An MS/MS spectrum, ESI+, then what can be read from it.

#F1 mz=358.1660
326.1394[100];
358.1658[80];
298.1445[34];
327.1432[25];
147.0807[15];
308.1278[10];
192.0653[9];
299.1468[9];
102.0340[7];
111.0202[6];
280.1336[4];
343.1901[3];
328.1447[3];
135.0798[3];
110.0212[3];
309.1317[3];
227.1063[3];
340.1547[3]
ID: Best ion formula, uncertain: C20H24NO5+. Elutes at 416 s.
Peak assignments: 358.1658: C20H24NO5+ (precursor); 326.1394: C19H20NO4+ (CH4O lost); 308.1278: C19H18NO3+ (CH6O2 lost); 298.1445: C18H20NO3+ (C2H4O2 lost); 192.0653: C10H10NO3+ (C10H14O2 lost); 147.0807: C10H11O+; 102.0340: C7H4N+

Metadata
Source: Fungi
Acquired on: Xevo G2-S QTof
Setting: Brazilian Amazon
Method: Xevo G2-S QTof
Dataset: Metabolomic data of Fungus from Brazilian amazon
Keywords: Fungi, Amazon, Brazil
